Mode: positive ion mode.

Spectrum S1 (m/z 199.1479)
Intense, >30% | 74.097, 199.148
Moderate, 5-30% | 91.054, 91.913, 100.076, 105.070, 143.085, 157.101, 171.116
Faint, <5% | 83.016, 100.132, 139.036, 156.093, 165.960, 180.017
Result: Ion formula C15H19+; adduct and structure open. Estimated probability 1.00. It comes off at 4.7 min.
Annotated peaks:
- m/z 91.054 C7H7+
- m/z 105.070 C8H9+ (loss of C7H10)
- m/z 143.085 C11H11+ (loss of C4H8)
- m/z 157.101 C12H13+ (loss of C3H6)
- m/z 171.116 C13H15+ (loss of C2H4)
- m/z 199.148 precursor

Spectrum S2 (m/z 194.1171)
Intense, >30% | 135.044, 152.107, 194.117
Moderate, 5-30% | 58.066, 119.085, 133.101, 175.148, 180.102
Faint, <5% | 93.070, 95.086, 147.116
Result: Best ion formula, uncertain: C11H16NO2+. Estimated probability 0.74. It comes off at 4.6 min.
Annotated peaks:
- m/z 58.066 C3H8N+
- m/z 93.070 C7H9+
- m/z 95.086 C7H11+ (loss of C4H5NO2)
- m/z 119.085 C9H11+ (loss of C2H5NO2)
- m/z 133.101 C10H13+ (loss of CH3NO2)
- m/z 135.044 C8H7O2+ (loss of C3H9N)
- m/z 152.107 C9H14NO+ (loss of C2H2O)
- m/z 180.102 C10H14NO2+ (loss of CH2)
- m/z 194.117 precursor

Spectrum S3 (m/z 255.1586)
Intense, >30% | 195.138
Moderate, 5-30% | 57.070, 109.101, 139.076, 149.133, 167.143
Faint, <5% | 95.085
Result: Likely formula C14H22O4 ([M+H]+, ion C14H23O4+). Estimated probability 0.88. It comes off at 4.8 min.
Annotated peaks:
- m/z 57.070 C4H9+
- m/z 95.085 C7H11+
- m/z 109.101 C8H13+
- m/z 139.076 C8H11O2+
- m/z 149.133 C11H17+
- m/z 167.143 C11H19O+ (loss of C3H4O3)
- m/z 195.138 C12H19O2+ (loss of C2H4O2)

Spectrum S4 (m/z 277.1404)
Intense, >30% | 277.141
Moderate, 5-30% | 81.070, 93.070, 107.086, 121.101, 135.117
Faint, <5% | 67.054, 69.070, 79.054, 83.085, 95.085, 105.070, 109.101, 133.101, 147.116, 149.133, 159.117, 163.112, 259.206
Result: Likely formula C14H22O4 ([M+Na]+, ion C14H22NaO4+). Estimated probability 0.89. It comes off at 4.8 min.
Annotated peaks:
- m/z 67.054 C5H7+
- m/z 69.070 C5H9+
- m/z 79.054 C6H7+
- m/z 81.070 C6H9+
- m/z 83.085 C6H11+
- m/z 93.070 C7H9+
- m/z 95.085 C7H11+
- m/z 105.070 C8H9+
- m/z 107.086 C8H11+
- m/z 109.101 C8H13+
- m/z 121.101 C9H13+
- m/z 133.101 C10H13+
- m/z 135.117 C10H15+
- m/z 147.116 C11H15+
- m/z 149.133 C11H17+
- m/z 159.117 C12H15+
- m/z 163.112 C11H15O+
- m/z 277.141 precursor

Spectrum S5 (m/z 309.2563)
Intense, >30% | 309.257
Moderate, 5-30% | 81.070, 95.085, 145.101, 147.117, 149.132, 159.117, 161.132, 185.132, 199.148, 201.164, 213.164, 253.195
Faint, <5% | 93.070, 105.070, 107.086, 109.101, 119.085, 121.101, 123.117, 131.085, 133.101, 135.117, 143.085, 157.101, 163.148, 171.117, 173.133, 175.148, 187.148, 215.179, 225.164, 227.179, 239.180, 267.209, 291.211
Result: Best ion formula, uncertain: C23H33+. Another ion of the same compound would help confirm this. Estimated probability 0.84. It comes off at 4.5 min.
Annotated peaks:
- m/z 81.070 C6H9+
- m/z 93.070 C7H9+
- m/z 95.085 C7H11+
- m/z 105.070 C8H9+
- m/z 107.086 C8H11+
- m/z 109.101 C8H13+
- m/z 119.085 C9H11+
- m/z 121.101 C9H13+
- m/z 123.117 C9H15+
- m/z 131.085 C10H11+
- m/z 133.101 C10H13+
- m/z 135.117 C10H15+
- m/z 143.085 C11H11+
- m/z 145.101 C11H13+
- m/z 147.117 C11H15+
- m/z 149.132 C11H17+
- m/z 157.101 C12H13+
- m/z 159.117 C12H15+
- m/z 161.132 C12H17+
- m/z 163.148 C12H19+
- m/z 171.117 C13H15+
- m/z 173.133 C13H17+
- m/z 175.148 C13H19+
- m/z 185.132 C14H17+
- m/z 187.148 C14H19+
- m/z 199.148 C15H19+
- m/z 201.164 C15H21+
- m/z 213.164 C16H21+ (loss of C7H12)
- m/z 215.179 C16H23+ (loss of C7H10)
- m/z 225.164 C17H21+ (loss of C6H12)
- m/z 227.179 C17H23+ (loss of C6H10)
- m/z 239.180 C18H23+ (loss of C5H10)
- m/z 253.195 C19H25+ (loss of C4H8)
- m/z 267.209 C20H27+ (loss of C3H6)
- m/z 309.257 precursor

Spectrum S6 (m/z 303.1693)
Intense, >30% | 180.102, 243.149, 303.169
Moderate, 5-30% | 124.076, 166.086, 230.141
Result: Tentatively CCC1=C(C)C(=O)NC1=Cc1[nH]c(C)c(CCC(=O)O)c1C or a related isomer (C17H22N2O3, [M+H]+). Estimated probability 0.51. It comes off at 4.6 min.
Annotated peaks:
- m/z 124.076 C7H10NO+
- m/z 166.086 C9H12NO2+
- m/z 180.102 C10H14NO2+
- m/z 243.149 C15H19N2O+ (loss of C2H4O2)
- m/z 303.169 precursor
Structure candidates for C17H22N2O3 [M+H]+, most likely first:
- CCC1=C(C)C(=O)NC1=Cc1[nH]c(C)c(CCC(=O)O)c1C, p=29%
- CCC1=C(CC)C(=Cc2[nH]cc(CCC(=O)O)c2C)NC1=O, p=5%
- CCC1=C(C)C(=O)NC1=Cc1cc(C)c(CCCC(=O)O)[nH]1, p=4%
- something else, p=62%

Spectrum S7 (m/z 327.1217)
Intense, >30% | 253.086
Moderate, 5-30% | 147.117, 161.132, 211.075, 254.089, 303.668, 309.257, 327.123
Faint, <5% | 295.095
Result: Likely formula C19H18O5 ([M+H]+, ion C19H19O5+). Estimated probability 0.79. It comes off at 4.6 min.
Annotated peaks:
- m/z 147.117 C11H15+
- m/z 211.075 C14H11O2+
- m/z 253.086 C16H13O3+ (loss of C3H6O2)
- m/z 295.095 C18H15O4+ (loss of CH4O)
- m/z 327.123 precursor

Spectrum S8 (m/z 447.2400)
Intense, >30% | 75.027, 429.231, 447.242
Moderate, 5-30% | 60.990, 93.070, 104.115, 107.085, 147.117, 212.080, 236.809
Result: Losses from the precursor: H2O to 429.231. Fragments with one fitting formula: 147.117 C11H15+, 107.085 C8H11+, 93.070 C7H9+. No formula scored well. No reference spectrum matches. It comes off at 4.6 min.

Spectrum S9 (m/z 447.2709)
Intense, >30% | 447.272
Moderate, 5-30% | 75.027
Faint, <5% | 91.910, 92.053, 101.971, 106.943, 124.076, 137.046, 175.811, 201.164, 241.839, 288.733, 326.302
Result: Best ion formula, uncertain: C24H40NaO6+. This scan alone may not settle the call. It comes off at 4.7 min.

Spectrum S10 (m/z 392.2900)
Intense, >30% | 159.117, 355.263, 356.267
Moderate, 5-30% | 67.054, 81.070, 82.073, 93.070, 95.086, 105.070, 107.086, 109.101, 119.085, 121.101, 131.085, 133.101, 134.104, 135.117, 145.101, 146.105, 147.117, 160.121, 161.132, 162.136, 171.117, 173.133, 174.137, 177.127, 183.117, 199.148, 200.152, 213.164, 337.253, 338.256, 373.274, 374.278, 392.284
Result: Fragments with one fitting formula: 173.133 C13H17+, 171.117 C13H15+, 161.132 C12H17+, 159.117 C12H15+, 147.117 C11H15+, 145.101 C11H13+, 135.117 C10H15+, 133.101 C10H13+, 131.085 C10H11+, 121.101 C9H13+, 119.085 C9H11+, 109.101 C8H13+, 107.086 C8H11+, 105.070 C8H9+, 95.086 C7H11+, 93.070 C7H9+, 81.070 C6H9+, 67.054 C5H7+. No formula scored well. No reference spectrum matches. It comes off at 4.7 min.

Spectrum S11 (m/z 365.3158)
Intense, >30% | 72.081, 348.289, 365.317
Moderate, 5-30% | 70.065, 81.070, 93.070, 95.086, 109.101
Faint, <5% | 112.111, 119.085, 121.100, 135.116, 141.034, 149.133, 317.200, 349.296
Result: A weak lead: FA 18:3;O amide of putrescine, C22H40N2O2, [M+H]+. Estimated probability 0.83. It comes off at 4.6 min.
Annotated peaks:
- m/z 70.065 C4H8N+
- m/z 72.081 C4H10N+
- m/z 81.070 C6H9+
- m/z 93.070 C7H9+
- m/z 95.086 C7H11+
- m/z 109.101 C8H13+
- m/z 112.111 C7H14N+
- m/z 119.085 C9H11+
- m/z 121.100 C9H13+
- m/z 135.116 C10H15+
- m/z 149.133 C11H17+
- m/z 348.289 C22H38NO2+ (loss of NH3)
- m/z 365.317 precursor

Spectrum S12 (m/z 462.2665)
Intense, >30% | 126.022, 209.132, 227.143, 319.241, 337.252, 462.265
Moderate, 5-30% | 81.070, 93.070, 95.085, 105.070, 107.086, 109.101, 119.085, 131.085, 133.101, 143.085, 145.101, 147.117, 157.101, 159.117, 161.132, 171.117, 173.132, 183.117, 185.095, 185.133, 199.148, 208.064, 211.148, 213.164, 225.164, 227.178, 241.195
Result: Best ion formula, uncertain: C26H40NO4S+. Estimated probability 0.64. It comes off at 4.8 min.
Annotated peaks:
- m/z 81.070 C6H9+
- m/z 93.070 C7H9+
- m/z 95.085 C7H11+
- m/z 105.070 C8H9+
- m/z 107.086 C8H11+
- m/z 109.101 C8H13+
- m/z 119.085 C9H11+
- m/z 126.022 C2H8NO3S+
- m/z 131.085 C10H11+
- m/z 133.101 C10H13+
- m/z 143.085 C11H11+
- m/z 145.101 C11H13+
- m/z 147.117 C11H15+
- m/z 157.101 C12H13+
- m/z 159.117 C12H15+
- m/z 161.132 C12H17+
- m/z 171.117 C13H15+
- m/z 173.132 C13H17+
- m/z 183.117 C14H15+
- m/z 185.095 C13H13O+
- m/z 185.133 C14H17+
- m/z 199.148 C15H19+
- m/z 208.064 C7H14NO4S+
- m/z 209.132 C16H17+
- m/z 211.148 C16H19+
- m/z 213.164 C16H21+
- m/z 225.164 C17H21+
- m/z 227.143 C16H19O+
- m/z 227.178 C17H23+
- m/z 241.195 C18H25+
- m/z 319.241 C24H31+
- m/z 337.252 C24H33O+
- m/z 462.265 precursor

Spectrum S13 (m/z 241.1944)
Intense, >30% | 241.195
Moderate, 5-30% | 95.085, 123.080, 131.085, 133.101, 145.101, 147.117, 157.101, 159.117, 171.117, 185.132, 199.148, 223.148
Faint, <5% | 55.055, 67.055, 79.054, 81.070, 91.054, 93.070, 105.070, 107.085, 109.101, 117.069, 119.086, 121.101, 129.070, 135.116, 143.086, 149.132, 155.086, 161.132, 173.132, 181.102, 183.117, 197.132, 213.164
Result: Likely formula C18H28O2 ([M+H-2H2O]+, ion C18H25+). Estimated probability 0.81. It comes off at 4.5 min.
Annotated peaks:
- m/z 55.055 C4H7+
- m/z 67.055 C5H7+
- m/z 79.054 C6H7+
- m/z 81.070 C6H9+
- m/z 91.054 C7H7+
- m/z 93.070 C7H9+
- m/z 95.085 C7H11+
- m/z 105.070 C8H9+
- m/z 107.085 C8H11+
- m/z 109.101 C8H13+
- m/z 117.069 C9H9+
- m/z 119.086 C9H11+
- m/z 121.101 C9H13+
- m/z 129.070 C10H9+
- m/z 131.085 C10H11+
- m/z 133.101 C10H13+
- m/z 135.116 C10H15+
- m/z 143.086 C11H11+ (loss of C7H14)
- m/z 145.101 C11H13+ (loss of C7H12)
- m/z 147.117 C11H15+ (loss of C7H10)
- m/z 149.132 C11H17+ (loss of C7H8)
- m/z 155.086 C12H11+ (loss of C6H14)
- m/z 157.101 C12H13+ (loss of C6H12)
- m/z 159.117 C12H15+ (loss of C6H10)
- m/z 161.132 C12H17+ (loss of C6H8)
- m/z 171.117 C13H15+ (loss of C5H10)
- m/z 173.132 C13H17+ (loss of C5H8)
- m/z 183.117 C14H15+ (loss of C4H10)
- m/z 185.132 C14H17+ (loss of C4H8)
- m/z 197.132 C15H17+ (loss of C3H8)
- m/z 199.148 C15H19+ (loss of C3H6)
- m/z 213.164 C16H21+ (loss of C2H4)
- m/z 241.195 precursor
Structure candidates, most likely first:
- 19 norandrosterone, CC12CCC3C4CCC(O)CC4CCC3C1CCC2=O as [M+H-2H2O]+, p=26%
- CC1=C2CCC3C4=C(CCC3C2CC1)CC(O)CC4 as [M+H-H2O]+, p=8%
- CC12CCC3C4=C(CCCC4)CCC3C1CCC2=O as [M+H-H2O]+, p=3%
- something else, p=63%

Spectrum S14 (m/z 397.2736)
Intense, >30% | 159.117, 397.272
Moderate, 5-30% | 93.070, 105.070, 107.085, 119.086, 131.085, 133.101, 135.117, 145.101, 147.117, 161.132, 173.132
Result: Best ion formula, uncertain: C26H37O3+. Estimated probability 0.58. It comes off at 4.8 min.
Annotated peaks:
- m/z 93.070 C7H9+
- m/z 105.070 C8H9+
- m/z 107.085 C8H11+
- m/z 119.086 C9H11+
- m/z 131.085 C10H11+
- m/z 133.101 C10H13+
- m/z 135.117 C10H15+
- m/z 145.101 C11H13+
- m/z 147.117 C11H15+
- m/z 159.117 C12H15+
- m/z 161.132 C12H17+
- m/z 173.132 C13H17+
- m/z 397.272 precursor

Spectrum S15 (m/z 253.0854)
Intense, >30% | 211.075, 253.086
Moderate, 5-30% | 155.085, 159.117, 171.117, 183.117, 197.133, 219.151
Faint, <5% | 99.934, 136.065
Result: Likely formula C16H12O3 ([M+H]+, ion C16H13O3+). This scan alone may not settle the call. Estimated probability 0.77. It comes off at 4.6 min.
Annotated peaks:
- m/z 155.085 C12H11+ (loss of C4H2O3)
- m/z 211.075 C14H11O2+ (loss of C2H2O)
- m/z 253.086 precursor

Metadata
Source: Mus musculus
Mass spectrometer: Q Exactive
Sample: social defeat: SHC; latitude and longitude as deposited: 40.10 N, 107.25 W; time: day 48; treatment: vehicle (borate-buffered saline); material: feces; setting: chronic disruption of rhythms; strain: C57BL/6N; method: C18 reverse phase, positive mode, Q Exactive
Title: ONR Primary - Stool
Accession: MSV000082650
